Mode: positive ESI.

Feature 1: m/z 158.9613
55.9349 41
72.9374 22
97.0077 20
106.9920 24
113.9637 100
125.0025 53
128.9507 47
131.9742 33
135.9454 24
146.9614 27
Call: Reads as inorganic or metal-containing ion. Estimated probability 0.80. Retention 76 s.

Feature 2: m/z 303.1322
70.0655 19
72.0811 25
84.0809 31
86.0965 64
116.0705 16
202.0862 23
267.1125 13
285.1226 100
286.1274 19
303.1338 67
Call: Tentative composition C16H19N2O4+. This spectrum alone may not be enough to confirm it. Estimated probability 0.54. Retention 76 s.
Annotated peaks: 70.0655: C4H8N+; 72.0811: C4H10N+; 84.0809: C5H10N+; 86.0965: C5H12N+; 116.0705: C5H10NO2+; 202.0862: C12H12NO2+; 267.1125: C16H15N2O2+; 285.1226: C16H17N2O3+; 303.1338: C16H19N2O4+ precursor

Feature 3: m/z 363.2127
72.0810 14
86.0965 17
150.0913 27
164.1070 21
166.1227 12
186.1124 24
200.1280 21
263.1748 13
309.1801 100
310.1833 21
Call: Likely formula C16H30N2O7 ([M+H]+, ion C16H31N2O7+). Estimated probability 0.74. Retention 78 s.
Annotated peaks: 72.0810: C4H10N+; 86.0965: C5H12N+; 150.0913: C9H12NO+; 164.1070: C10H14NO+; 166.1227: C10H16NO+; 186.1124: C9H16NO3+; 200.1280: C10H18NO3+; 263.1748: C15H23N2O2+; 309.1801: C16H25N2O4+

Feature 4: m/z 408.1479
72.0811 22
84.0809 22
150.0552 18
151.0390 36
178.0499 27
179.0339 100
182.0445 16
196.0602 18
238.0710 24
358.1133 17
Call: Likely formula C16H25NO11 ([M+H]+, ion C16H26NO11+). Class: Organooxygen compounds. Estimated probability 0.88. Retention 78 s.
Annotated peaks: 72.0811: C4H10N+; 84.0809: C5H10N+; 150.0552: C8H8NO2+; 151.0390: C8H7O3+; 178.0499: C9H8NO3+; 179.0339: C9H7O4+; 182.0445: C8H8NO4+; 196.0602: C9H10NO4+; 358.1133: C15H20NO9+
Possible structures for C16H25NO11 [M+H]+ (probability): COC1(C(=O)O)CC(O)C(NC(C)=O)C(C(OC(C)=O)C(O)COC(C)=O)O1 (in silico) (8%); COC1(C(=O)O)CC(OC(C)=O)C(NC(C)=O)C(C(O)C(O)COC(C)=O)O1 (4%); not listed (88%)

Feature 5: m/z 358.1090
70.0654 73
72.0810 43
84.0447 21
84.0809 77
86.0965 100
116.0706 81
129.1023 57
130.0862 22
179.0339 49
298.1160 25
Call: Fragments with one fitting formula: 116.0706 C5H10NO2+, 86.0965 C5H12N+, 84.0809 C5H10N+, 84.0447 C4H6NO+, 72.0810 C4H10N+, 70.0654 C4H8N+. Formula: undetermined. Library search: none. Retention 79 s.

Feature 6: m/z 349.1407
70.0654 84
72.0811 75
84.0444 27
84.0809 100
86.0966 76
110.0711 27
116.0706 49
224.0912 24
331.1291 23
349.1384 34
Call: Precursor loses H2O to 331.1291. Fragments with one fitting formula: 116.0706 C5H10NO2+, 86.0966 C5H12N+, 84.0809 C5H10N+, 84.0444 C4H6NO+, 72.0811 C4H10N+, 70.0654 C4H8N+. Formula candidates: C17H21N2O6+ (95% of fragment height). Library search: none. Retention 80 s.

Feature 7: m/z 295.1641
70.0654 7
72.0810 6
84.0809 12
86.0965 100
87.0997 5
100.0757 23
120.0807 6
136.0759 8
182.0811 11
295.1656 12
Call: [M+H]+ of C15H22N2O4; probably H-Leu-Tyr-OH, CC(C)CC(N)C(=O)NC(Cc1ccc(O)cc1)C(=O)O or a near isomer. Class: Carboxylic acids and derivatives. Estimated probability 0.82. Retention 80 s.
Annotated peaks: 70.0654: C4H8N+; 72.0810: C4H10N+; 84.0809: C5H10N+; 86.0965: C5H12N+; 100.0757: C5H10NO+; 120.0807: C8H10N+; 136.0759: C8H10NO+; 182.0811: C9H12NO3+; 295.1656: C15H23N2O4+ precursor
Possible structures for C15H22N2O4 [M+H]+ (probability): H-Leu-Tyr-OH, CC(C)CC(N)C(=O)NC(Cc1ccc(O)cc1)C(=O)O (32%); Ile-Tyr, CCC(C)C(N)C(=O)NC(Cc1ccc(O)cc1)C(=O)O (9%); not listed (59%)

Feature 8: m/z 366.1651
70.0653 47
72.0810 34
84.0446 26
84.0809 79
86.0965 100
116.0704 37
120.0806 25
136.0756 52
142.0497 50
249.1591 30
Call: Tentative composition C17H24N3O6+. Estimated probability 0.57. Retention 81 s.
Annotated peaks: 70.0653: C4H8N+; 72.0810: C4H10N+; 84.0446: C4H6NO+; 84.0809: C5H10N+; 86.0965: C5H12N+; 116.0704: C5H10NO2+; 120.0806: C8H10N+; 136.0756: C8H10NO+; 142.0497: C6H8NO3+; 249.1591: C14H21N2O2+

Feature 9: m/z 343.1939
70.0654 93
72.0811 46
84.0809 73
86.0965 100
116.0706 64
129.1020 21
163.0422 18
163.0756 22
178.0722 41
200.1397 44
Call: Likely formula C15H26N4O5 ([M+H]+, ion C15H27N4O5+). Class: Carboxylic acids and derivatives. Estimated probability 0.98. Retention 82 s.
Annotated peaks: 70.0654: C4H8N+; 72.0811: C4H10N+; 84.0809: C5H10N+; 86.0965: C5H12N+; 116.0706: C5H10NO2+; 129.1020: C6H13N2O+; 163.0756: C10H11O2+; 178.0722: C6H12NO5+; 200.1397: C9H18N3O2+
Possible structures for C15H26N4O5 [M+H]+ (probability): Asn-Ile-Pro, CCC(C)C(NC(=O)C(N)CC(N)=O)C(=O)N1CCCC1C(=O)O (14%); Asn-Leu-Pro, CC(C)CC(NC(=O)C(N)CC(N)=O)C(=O)N1CCCC1C(=O)O (3%); not listed (83%)

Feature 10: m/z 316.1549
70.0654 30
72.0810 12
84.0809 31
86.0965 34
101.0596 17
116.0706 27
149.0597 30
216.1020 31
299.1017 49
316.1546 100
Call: Fragments with one fitting formula: 116.0706 C5H10NO2+, 86.0965 C5H12N+, 84.0809 C5H10N+, 72.0810 C4H10N+, 70.0654 C4H8N+. Formula: undetermined. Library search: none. Retention 82 s.

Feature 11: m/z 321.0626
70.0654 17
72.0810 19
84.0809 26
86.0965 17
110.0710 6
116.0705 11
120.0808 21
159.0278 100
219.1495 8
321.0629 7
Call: [M+Na]+ of C11H14N4O4S; a weak lead is 5'-Methylthioinosine, CSCC1OC(n2cnc3c(=O)[nH]cnc32)C(O)C1O or something close to it. Estimated probability 0.56. Retention 83 s.
Annotated peaks: 70.0654: C4H8N+; 72.0810: C4H10N+; 84.0809: C5H10N+; 86.0965: C5H12N+; 110.0710: C5H8N3+; 116.0705: C5H10NO2+; 120.0808: C8H10N+; 159.0278: C5H4N4NaO+; 321.0629: C11H14N4NaO4S+ precursor
Possible structures for C11H14N4O4S [M+Na]+ (probability): 5'-Methylthioinosine, CSCC1OC(n2cnc3c(=O)[nH]cnc32)C(O)C1O (24%); CC1(n2cnc3c(=O)[nH]cnc32)OC(CO)C(O)C1S (6%); not listed (70%)

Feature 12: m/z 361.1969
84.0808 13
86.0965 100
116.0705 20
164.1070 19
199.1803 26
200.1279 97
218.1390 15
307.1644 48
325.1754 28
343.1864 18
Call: Likely formula C16H28N2O7 ([M+H]+, ion C16H29N2O7+). Class: Carboxylic acids and derivatives. Estimated probability 0.90. Retention 83 s.
Annotated peaks: 84.0808: C5H10N+; 86.0965: C5H12N+; 116.0705: C5H10NO2+; 164.1070: C10H14NO+; 199.1803: C11H23N2O+; 200.1279: C10H18NO3+; 218.1390: C10H20NO4+; 307.1644: C16H23N2O4+; 325.1754: C16H25N2O5+; 343.1864: C16H27N2O6+

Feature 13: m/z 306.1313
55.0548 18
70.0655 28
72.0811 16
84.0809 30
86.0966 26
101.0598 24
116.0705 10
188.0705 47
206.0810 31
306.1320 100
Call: Tentative composition C14H21NNaO5+. This ion alone may not settle the call. Estimated probability 0.83. Retention 84 s.
Annotated peaks: 55.0548: C4H7+; 70.0655: C4H8N+; 72.0811: C4H10N+; 84.0809: C5H10N+; 86.0966: C5H12N+; 101.0598: C5H9O2+; 116.0705: C5H10NO2+; 188.0705: C11H10NO2+; 206.0810: C11H12NO3+; 306.1320: C14H21NNaO5+ precursor

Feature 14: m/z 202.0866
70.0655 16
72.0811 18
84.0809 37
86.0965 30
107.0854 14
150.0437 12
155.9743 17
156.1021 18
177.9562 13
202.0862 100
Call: Fragments with one fitting formula: 107.0854 C8H11+, 70.0655 C4H8N+. Formula candidates: C12H12NO2+ (62% of fragment height). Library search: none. Retention 84 s.

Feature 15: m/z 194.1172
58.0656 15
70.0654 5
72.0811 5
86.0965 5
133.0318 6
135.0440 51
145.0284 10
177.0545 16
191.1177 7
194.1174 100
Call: Tentative composition C11H16NO2+. Estimated probability 0.79. Retention 84 s.
Annotated peaks: 58.0656: C3H8N+; 70.0654: C4H8N+; 72.0811: C4H10N+; 86.0965: C5H12N+; 135.0440: C8H7O2+; 194.1174: C11H16NO2+ precursor
Possible structures for C11H16NO2 [M]+ (probability): (4-carboxyphenyl)methyl-trimethylazanium, C[N+](C)(C)Cc1ccc(C(=O)O)cc1 (16%); not listed (84%)

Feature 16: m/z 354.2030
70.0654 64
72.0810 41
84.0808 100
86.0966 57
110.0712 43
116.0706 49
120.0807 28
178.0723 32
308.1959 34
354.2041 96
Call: Tentative composition C17H28N3O5+. A better scan would help confirm this. Estimated probability 0.52. Retention 84 s.
Annotated peaks: 70.0654: C4H8N+; 72.0810: C4H10N+; 84.0808: C5H10N+; 86.0966: C5H12N+; 110.0712: C5H8N3+; 116.0706: C5H10NO2+; 120.0807: C8H10N+; 178.0723: C9H10N2O2+•; 308.1959: C16H26N3O3+; 354.2041: C17H28N3O5+ precursor

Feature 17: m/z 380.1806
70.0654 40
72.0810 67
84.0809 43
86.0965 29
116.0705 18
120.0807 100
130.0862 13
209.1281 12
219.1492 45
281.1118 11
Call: [M+H]+ of C18H25N3O6; a weak lead is Val-Phe-Asp, CC(C)C(N)C(=O)NC(Cc1ccccc1)C(=O)NC(CC(=O)O)C(=O)O or something close to it. Class: Polypeptides. Estimated probability 0.60. Retention 85 s.
Annotated peaks: 70.0654: C4H8N+; 72.0810: C4H10N+; 84.0809: C5H10N+; 86.0965: C5H12N+; 116.0705: C5H10NO2+; 120.0807: C8H10N+; 209.1281: C11H17N2O2+; 219.1492: C13H19N2O+; 281.1118: C13H17N2O5+
Possible structures for C18H25N3O6 [M+H]+ (probability): Val-Phe-Asp, CC(C)C(N)C(=O)NC(Cc1ccccc1)C(=O)NC(CC(=O)O)C(=O)O (60%); not listed (40%)

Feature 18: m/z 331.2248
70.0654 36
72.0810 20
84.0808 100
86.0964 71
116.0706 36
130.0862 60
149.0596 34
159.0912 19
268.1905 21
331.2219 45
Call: Likely formula C16H30N2O5 ([M+H]+, ion C16H31N2O5+). Estimated probability 0.73. Retention 85 s.
Annotated peaks: 70.0654: C4H8N+; 72.0810: C4H10N+; 84.0808: C5H10N+; 86.0964: C5H12N+; 116.0706: C5H10NO2+; 149.0596: C9H9O2+; 159.0912: C10H11N2+; 268.1905: C15H26NO3+; 331.2219: C16H31N2O5+ precursor

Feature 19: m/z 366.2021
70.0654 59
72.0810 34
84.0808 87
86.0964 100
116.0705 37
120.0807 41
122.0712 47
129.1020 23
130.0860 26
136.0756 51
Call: Tentative composition C18H28N3O5+. Estimated probability 0.56. Retention 85 s.
Annotated peaks: 70.0654: C4H8N+; 72.0810: C4H10N+; 84.0808: C5H10N+; 86.0964: C5H12N+; 116.0705: C5H10NO2+; 120.0807: C8H10N+; 122.0712: C6H8N3+; 129.1020: C6H13N2O+; 136.0756: C8H10NO+

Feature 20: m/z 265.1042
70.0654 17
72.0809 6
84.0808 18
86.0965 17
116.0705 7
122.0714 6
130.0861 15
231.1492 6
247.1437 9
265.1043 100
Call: Fragments with one fitting formula: 116.0705 C5H10NO2+, 86.0965 C5H12N+, 84.0808 C5H10N+, 72.0809 C4H10N+, 70.0654 C4H8N+. Formula: undetermined. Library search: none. Retention 85 s.

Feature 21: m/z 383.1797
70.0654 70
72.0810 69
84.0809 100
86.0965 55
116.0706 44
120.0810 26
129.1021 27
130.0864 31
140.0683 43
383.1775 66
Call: Fragments with one fitting formula: 120.0810 C8H10N+, 116.0706 C5H10NO2+, 86.0965 C5H12N+, 84.0809 C5H10N+, 72.0810 C4H10N+, 70.0654 C4H8N+. Formula candidates: C18H27N2O7+ (90% of fragment height). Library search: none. Retention 86 s.

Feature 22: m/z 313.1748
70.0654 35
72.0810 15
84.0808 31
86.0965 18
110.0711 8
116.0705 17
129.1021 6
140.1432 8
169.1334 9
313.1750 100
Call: Tentative composition C15H25N2O5+. Estimated probability 0.50. Retention 86 s.
Annotated peaks: 70.0654: C4H8N+; 72.0810: C4H10N+; 84.0808: C5H10N+; 86.0965: C5H12N+; 116.0705: C5H10NO2+; 129.1021: C6H13N2O+; 140.1432: C9H18N+; 169.1334: C9H17N2O+; 313.1750: C15H25N2O5+ precursor

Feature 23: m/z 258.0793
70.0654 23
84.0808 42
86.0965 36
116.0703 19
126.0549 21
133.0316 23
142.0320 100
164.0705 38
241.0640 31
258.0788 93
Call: Likely formula C11H15NO4S ([M+H]+, ion C11H16NO4S+). Class: Carboxylic acids and derivatives. Estimated probability 0.89. Retention 87 s.
Annotated peaks: 70.0654: C4H8N+; 84.0808: C5H10N+; 86.0965: C5H12N+; 116.0703: C5H10NO2+; 126.0549: C6H8NO2+; 133.0316: C5H9O2S+; 142.0320: C6H8NOS+; 164.0705: C9H10NO2+; 258.0788: C11H16NO4S+ precursor

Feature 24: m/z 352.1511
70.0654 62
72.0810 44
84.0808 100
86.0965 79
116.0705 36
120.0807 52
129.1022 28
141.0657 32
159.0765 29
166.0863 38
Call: [M+H]+ of C16H21N3O6; a weak lead is Ala-Asp-Phe, CC(N)C(=O)NC(CC(=O)O)C(=O)NC(Cc1ccccc1)C(=O)O or something close to it. Estimated probability 0.52. Retention 87 s.
Annotated peaks: 70.0654: C4H8N+; 72.0810: C4H10N+; 84.0808: C5H10N+; 86.0965: C5H12N+; 116.0705: C5H10NO2+; 120.0807: C8H10N+; 129.1022: C6H13N2O+; 141.0657: C6H9N2O2+; 159.0765: C6H11N2O3+; 166.0863: C9H12NO2+
Possible structures for C16H21N3O6 [M+H]+ (probability): Ala-Asp-Phe, CC(N)C(=O)NC(CC(=O)O)C(=O)NC(Cc1ccccc1)C(=O)O (29%); not listed (71%)

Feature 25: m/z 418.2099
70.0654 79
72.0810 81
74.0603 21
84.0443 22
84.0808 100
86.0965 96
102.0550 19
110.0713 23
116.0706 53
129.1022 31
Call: Fragments with one fitting formula: 116.0706 C5H10NO2+, 102.0550 C4H8NO2+, 86.0965 C5H12N+, 84.0808 C5H10N+, 84.0443 C4H6NO+, 74.0603 C3H8NO+, 72.0810 C4H10N+, 70.0654 C4H8N+. Formula: undetermined. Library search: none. Retention 87 s.

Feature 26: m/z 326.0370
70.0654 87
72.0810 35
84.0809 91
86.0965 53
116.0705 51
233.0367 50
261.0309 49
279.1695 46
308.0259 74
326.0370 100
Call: Tentative composition C11H12N5O3S2+. Retention 88 s.

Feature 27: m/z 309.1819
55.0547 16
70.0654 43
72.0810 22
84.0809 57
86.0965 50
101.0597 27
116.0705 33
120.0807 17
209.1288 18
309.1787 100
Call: Likely formula C16H24N2O4 ([M+H]+, ion C16H25N2O4+). Estimated probability 0.71. Retention 88 s.
Annotated peaks: 55.0547: C4H7+; 70.0654: C4H8N+; 72.0810: C4H10N+; 84.0809: C5H10N+; 86.0965: C5H12N+; 101.0597: C5H9O2+; 116.0705: C5H10NO2+; 120.0807: C8H10N+; 209.1288: C11H17N2O2+; 309.1787: C16H25N2O4+ precursor

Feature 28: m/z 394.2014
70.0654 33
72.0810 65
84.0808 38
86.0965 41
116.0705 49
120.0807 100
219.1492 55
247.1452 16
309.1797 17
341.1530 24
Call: Fragments with one fitting formula: 120.0807 C8H10N+, 116.0705 C5H10NO2+, 86.0965 C5H12N+, 84.0808 C5H10N+, 72.0810 C4H10N+, 70.0654 C4H8N+. Formula candidates: C16H32N3O6S+ (93% of fragment height). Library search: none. Retention 89 s.

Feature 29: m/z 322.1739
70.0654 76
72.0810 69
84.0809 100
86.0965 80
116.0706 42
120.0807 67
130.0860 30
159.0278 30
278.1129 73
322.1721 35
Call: [M+H]+ of C16H23N3O4; a weak lead is Val-Phe-Gly, CC(C)C(N)C(=O)NC(Cc1ccccc1)C(=O)NCC(=O)O or something close to it. A better scan would help confirm this. Estimated probability 0.54. Retention 89 s.
Annotated peaks: 70.0654: C4H8N+; 72.0810: C4H10N+; 84.0809: C5H10N+; 86.0965: C5H12N+; 116.0706: C5H10NO2+; 120.0807: C8H10N+; 159.0278: C4H5N3O4+•; 278.1129: C13H16N3O4+; 322.1721: C16H24N3O4+ precursor
Possible structures for C16H23N3O4 [M+H]+ (probability): Val-Phe-Gly, CC(C)C(N)C(=O)NC(Cc1ccccc1)C(=O)NCC(=O)O (54%); not listed (46%)

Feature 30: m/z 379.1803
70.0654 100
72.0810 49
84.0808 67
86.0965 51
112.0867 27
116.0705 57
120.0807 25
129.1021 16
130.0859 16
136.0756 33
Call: Tentative composition C17H28N2NaO6+. This ion alone may not settle the call. Estimated probability 0.76. Retention 89 s.
Annotated peaks: 70.0654: C4H8N+; 72.0810: C4H10N+; 84.0808: C5H10N+; 86.0965: C5H12N+; 116.0705: C5H10NO2+; 120.0807: C8H10N+; 129.1021: C6H13N2O+; 136.0756: C8H10NO+

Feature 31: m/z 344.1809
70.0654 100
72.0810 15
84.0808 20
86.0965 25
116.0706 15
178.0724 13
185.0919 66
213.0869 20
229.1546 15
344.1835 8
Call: [M+H]+ of C15H25N3O6; a weak lead is Asp-Pro-Ile, CCC(C)C(NC(=O)C1CCCN1C(=O)C(N)CC(=O)O)C(=O)O or something close to it. Estimated probability 0.51. Retention 90 s.
Annotated peaks: 70.0654: C4H8N+; 72.0810: C4H10N+; 84.0808: C5H10N+; 86.0965: C5H12N+; 116.0706: C5H10NO2+; 178.0724: C9H10N2O2+•; 185.0919: C8H13N2O3+; 213.0869: C9H13N2O4+; 229.1546: C11H21N2O3+; 344.1835: C15H26N3O6+ precursor
Possible structures for C15H25N3O6 [M+H]+ (probability): Asp-Pro-Ile, CCC(C)C(NC(=O)C1CCCN1C(=O)C(N)CC(=O)O)C(=O)O (25%); Asp-Pro-Leu, CC(C)CC(NC(=O)C1CCCN1C(=O)C(N)CC(=O)O)C(=O)O (5%); Asp-Ile-Pro, CCC(C)C(NC(=O)C(N)CC(=O)O)C(=O)N1CCCC1C(=O)O (4%); Pro-Asp-Ile, CCC(C)C(NC(=O)C(CC(=O)O)NC(=O)C1CCCN1)C(=O)O (3%); not listed (63%)

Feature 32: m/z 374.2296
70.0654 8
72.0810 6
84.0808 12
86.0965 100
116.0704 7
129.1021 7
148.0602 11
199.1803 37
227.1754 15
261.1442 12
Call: [M+H]+ of C17H31N3O6; a weak lead is Ile-Ile-Glu, CCC(C)C(N)C(=O)NC(C(=O)NC(CCC(=O)O)C(=O)O)C(C)CC or something close to it. Estimated probability 0.51. Retention 90 s.
Annotated peaks: 70.0654: C4H8N+; 72.0810: C4H10N+; 84.0808: C5H10N+; 86.0965: C5H12N+; 116.0704: C5H10NO2+; 129.1021: C6H13N2O+; 148.0602: C5H10NO4+; 199.1803: C11H23N2O+; 227.1754: C12H23N2O2+; 261.1442: C11H21N2O5+
Possible structures for C17H31N3O6 [M+H]+ (probability): Ile-Ile-Glu, CCC(C)C(N)C(=O)NC(C(=O)NC(CCC(=O)O)C(=O)O)C(C)CC (16%); Leu-Leu-Glu, CC(C)CC(N)C(=O)NC(CC(C)C)C(=O)NC(CCC(=O)O)C(=O)O (10%); Ile-Leu-Glu, CCC(C)C(N)C(=O)NC(CC(C)C)C(=O)NC(CCC(=O)O)C(=O)O (7%); Leu-Ile-Glu, CCC(C)C(NC(=O)C(N)CC(C)C)C(=O)NC(CCC(=O)O)C(=O)O (5%); not listed (62%)

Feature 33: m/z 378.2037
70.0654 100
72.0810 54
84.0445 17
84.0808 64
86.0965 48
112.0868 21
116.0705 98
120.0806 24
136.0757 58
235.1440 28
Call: [M+H]+ of C19H27N3O5; a weak lead is Tyr-Val-Pro, CC(C)C(NC(=O)C(N)Cc1ccc(O)cc1)C(=O)N1CCCC1C(=O)O or something close to it. Class: Carboxylic acids and derivatives. A better scan would help confirm this. Estimated probability 0.52. Retention 90 s.
Annotated peaks: 70.0654: C4H8N+; 72.0810: C4H10N+; 84.0445: C4H6NO+; 84.0808: C5H10N+; 86.0965: C5H12N+; 112.0868: C5H10N3+; 116.0705: C5H10NO2+; 120.0806: C8H10N+; 136.0757: C8H10NO+; 235.1440: C13H19N2O2+
Possible structures for C19H27N3O5 [M+H]+ (probability): Val-Tyr-Pro, CC(C)C(N)C(=O)NC(Cc1ccc(O)cc1)C(=O)N1CCCC1C(=O)O (25%); Tyr-Val-Pro, CC(C)C(NC(=O)C(N)Cc1ccc(O)cc1)C(=O)N1CCCC1C(=O)O (18%); not listed (57%)

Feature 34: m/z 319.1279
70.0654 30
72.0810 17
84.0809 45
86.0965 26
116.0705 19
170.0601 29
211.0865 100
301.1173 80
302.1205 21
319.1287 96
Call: Likely formula C16H18N2O5 ([M+H]+, ion C16H19N2O5+). Estimated probability 0.78. Retention 91 s.
Annotated peaks: 70.0654: C4H8N+; 72.0810: C4H10N+; 84.0809: C5H10N+; 86.0965: C5H12N+; 116.0705: C5H10NO2+; 170.0601: C11H8NO+; 211.0865: C13H11N2O+; 301.1173: C16H17N2O4+; 319.1287: C16H19N2O5+ precursor
Possible structures for C16H18N2O5 [M+H]+ (probability): 1-(9H-pyrido[3,4-b]indol-1-yl)pentane-1,2,3,4,5-pentol, OCC(O)C(O)C(O)C(O)c1nccc2c1[nH]c1ccccc12 (in silico) (11%); OCc1cc2c([nH]c3ccccc32)c(C(O)C(O)C(O)CO)n1 (6%); 1-(1H-perimidin-2-yl)pentane-1,2,3,4,5-pentol, OCC(O)C(O)C(O)C(O)C1=Nc2cccc3cccc(c23)N1 (4%); not listed (79%)

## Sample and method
Sample origin: Mus musculus
Mass spectrometer: Q Exactive
Material: feces
Strain: C57BL/6N
Method: C18 UHPLC, Q Exactive, positive mode
Dataset: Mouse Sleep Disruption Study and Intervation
Keywords: Sleep Disruption
MassIVE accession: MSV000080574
